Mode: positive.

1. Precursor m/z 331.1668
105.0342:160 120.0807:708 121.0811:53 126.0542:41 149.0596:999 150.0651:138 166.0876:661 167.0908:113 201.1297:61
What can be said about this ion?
[2M+H]+ of C9H11NO2; best candidate, uncertain: Phenylalanine, NC(Cc1ccccc1)C(=O)O. Another ion of the same compound would help confirm this. Retention 1.2 min.
Assigned peaks: 105.0342: C7H5O+; 120.0807: C8H10N+; 149.0596: C9H9O2+ (loss of C9H14N2O2); 166.0876: C9H12NO2+ (loss of C9H11NO2)

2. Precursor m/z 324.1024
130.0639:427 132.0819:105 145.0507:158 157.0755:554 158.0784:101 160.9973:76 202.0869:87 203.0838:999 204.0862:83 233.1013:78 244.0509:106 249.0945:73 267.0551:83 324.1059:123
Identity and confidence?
By mass alone: 132.0819 C9H10N+. Retention 1.3 min.

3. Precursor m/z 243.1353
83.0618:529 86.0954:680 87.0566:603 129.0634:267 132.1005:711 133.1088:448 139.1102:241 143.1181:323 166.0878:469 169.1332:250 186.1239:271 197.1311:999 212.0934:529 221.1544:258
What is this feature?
Neutral losses: CH5N to 212.0934. Retention 1.3 min.

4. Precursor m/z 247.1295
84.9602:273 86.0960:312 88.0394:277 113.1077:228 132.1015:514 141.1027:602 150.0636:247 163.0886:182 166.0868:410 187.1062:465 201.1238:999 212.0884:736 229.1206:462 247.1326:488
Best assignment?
Ion C10H19N2O5+, likely [M+H]+ of C10H18N2O5; structure open. Retention 1.3 min.

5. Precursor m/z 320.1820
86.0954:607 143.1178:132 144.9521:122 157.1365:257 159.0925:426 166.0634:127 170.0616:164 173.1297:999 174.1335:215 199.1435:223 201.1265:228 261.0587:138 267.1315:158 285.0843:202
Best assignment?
Not annotated. Retention 1.4 min.

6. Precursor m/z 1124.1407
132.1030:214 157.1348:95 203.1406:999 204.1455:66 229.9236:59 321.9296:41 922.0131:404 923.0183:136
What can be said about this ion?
By mass alone: 157.1348 C8H17N2O+, 132.1030 C6H14NO2+. Retention 1.4 min.

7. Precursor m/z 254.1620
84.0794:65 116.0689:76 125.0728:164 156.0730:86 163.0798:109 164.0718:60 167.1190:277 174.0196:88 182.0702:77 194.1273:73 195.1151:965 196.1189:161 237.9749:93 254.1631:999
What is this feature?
Ion C11H20N5O2+, likely [M+H]+ of C11H19N5O2; structure open. Retention 1.6 min.

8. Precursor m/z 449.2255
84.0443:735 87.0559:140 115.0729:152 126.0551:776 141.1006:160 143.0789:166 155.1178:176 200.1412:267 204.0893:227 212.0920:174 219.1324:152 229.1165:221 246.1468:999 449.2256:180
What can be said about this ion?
Ion C18H33N4O9+, likely [M+H]+ of C18H32N4O9; structure open. Retention 1.8 min.
Assigned peaks: 84.0443: C4H6NO+; 87.0559: C3H7N2O+; 126.0551: C6H8NO2+; 155.1178: C8H15N2O+; 204.0893: C11H12N2O2+•; 212.0920: C10H14NO4+; 449.2256: C18H33N4O9+ (precursor)
Candidates for C18H32N4O9 [M+H]+, with the chance of each: CC(=O)NC1C(NC(=O)CC(N)C(=O)NC(CC(C)C)C(=O)O)OC(CO)C(O)C1O (in silico) (0.08); CCC(C)C(NC(=O)C(N)CC(=O)NC1OC(CO)C(O)C(O)C1NC(C)=O)C(=O)O (in silico) (0.07); not listed (0.85)

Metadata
Organism or sample type: Homo sapiens
Mass spectrometer: maXis
Sample: extract: ethanol extraction; material: stool; clinical group: rotavirus vaccine non-responder; recent antibiotic use: Never
Dataset: CMI - UVA Fecal Metabolomics 10.11.2018
